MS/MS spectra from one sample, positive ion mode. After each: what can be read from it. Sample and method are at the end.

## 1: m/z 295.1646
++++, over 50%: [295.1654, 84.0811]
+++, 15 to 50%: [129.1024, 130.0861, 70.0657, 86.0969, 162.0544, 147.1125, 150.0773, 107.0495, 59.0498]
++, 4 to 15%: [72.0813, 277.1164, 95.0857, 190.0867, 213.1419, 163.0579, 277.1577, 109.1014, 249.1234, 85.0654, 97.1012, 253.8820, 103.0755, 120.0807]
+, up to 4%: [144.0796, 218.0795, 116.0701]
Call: C15H23N2O4+; most likely C15H22N2O4 as [M+H]+. No structure assigned. RT = 6.2 min.
Chance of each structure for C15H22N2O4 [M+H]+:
- NCCCCC(NC(=O)CCc1ccc(O)cc1)C(=O)O (in silico) 0.19
- NCCCCC(NC(=O)CCc1ccccc1O)C(=O)O (in silico) 0.03
- something else 0.78
Assigned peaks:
- 295.1654 = C15H23N2O4+ precursor
- 249.1234 = C13H17N2O3+ (loss of C2H6O)
- 190.0867 = C11H12NO2+
- 162.0544 = C9H8NO2+
- 147.1125 = C6H15N2O2+
- 130.0861 = C6H12NO2+
- 129.1024 = C6H13N2O+
- 120.0807 = C8H10N+
- 116.0701 = C5H10NO2+
- 109.1014 = C8H13+
- 107.0495 = C7H7O+
- 103.0755 = C5H11O2+
- 97.1012 = C7H13+
- 95.0857 = C7H11+
- 86.0969 = C5H12N+
- 85.0654 = C5H9O+
- 84.0811 = C5H10N+
- 72.0813 = C4H10N+
- 70.0657 = C4H8N+
- 59.0498 = C3H7O+

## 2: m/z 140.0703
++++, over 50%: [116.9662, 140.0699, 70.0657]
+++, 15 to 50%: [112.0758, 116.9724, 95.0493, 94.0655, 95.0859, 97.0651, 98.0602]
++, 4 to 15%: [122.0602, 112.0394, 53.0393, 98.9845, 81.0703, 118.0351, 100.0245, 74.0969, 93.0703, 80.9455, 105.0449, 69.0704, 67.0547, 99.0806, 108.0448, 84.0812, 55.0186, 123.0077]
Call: C7H10NO2+; most likely C7H9NO2 as [M+H]+. No structure assigned. RT = 6.2 min.
Assigned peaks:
- 140.0699 = C7H10NO2+ precursor
- 122.0602 = C7H8NO+ (loss of H2O)
- 112.0758 = C6H10NO+ (loss of CO)
- 112.0394 = C5H6NO2+ (loss of C2H4)
- 108.0448 = C6H6NO+ (loss of CH4O)
- 98.0602 = C5H8NO+ (loss of C2H2O)
- 97.0651 = C6H9O+ (loss of HNCO)
- 95.0493 = C6H7O+ (loss of CH3NO)
- 94.0655 = C6H8N+ (loss of CH2O2)
- 84.0812 = C5H10N+ (loss of C2O2)
- 81.0703 = C6H9+ (loss of CHNO2)
- 70.0657 = C4H8N+ (loss of C3H2O2)
- 69.0704 = C5H9+ (loss of C2HNO2)
- 67.0547 = C5H7+ (loss of C2H3NO2)
- 55.0186 = C3H3O+ (loss of C4H7NO)
- 53.0393 = C4H5+ (loss of C3H5NO2)

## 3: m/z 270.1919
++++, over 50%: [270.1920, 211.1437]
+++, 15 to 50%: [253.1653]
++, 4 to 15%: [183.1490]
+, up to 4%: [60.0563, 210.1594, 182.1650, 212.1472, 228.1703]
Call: [M+H]+ of C12H23N5O2; a weak lead is cyclo(L-Leu-Arg), CC(C)CC1NC(=O)C(CCCNC(=N)N)NC1=O or something close to it. Likely class: Carboxylic acids and derivatives. RT = 6.2 min.
Chance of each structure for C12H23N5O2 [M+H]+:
- cyclo(L-Leu-Arg), CC(C)CC1NC(=O)C(CCCNC(=N)N)NC1=O 0.36
- CCC(C)C1NC(=O)C(CCCNC(=N)N)NC1=O (in silico) 0.08
- something else 0.56
Assigned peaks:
- 270.1920 = C12H24N5O2+ precursor
- 253.1653 = C12H21N4O2+ (loss of NH3)
- 211.1437 = C11H19N2O2+ (loss of CH5N3)
- 183.1490 = C10H19N2O+ (loss of C2H5N3O)

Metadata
Organism or sample type: Mus musculus
Treatment: high-fat diet
Study: The effect of Hyperoside in High-fat Fed mus on Metabolism
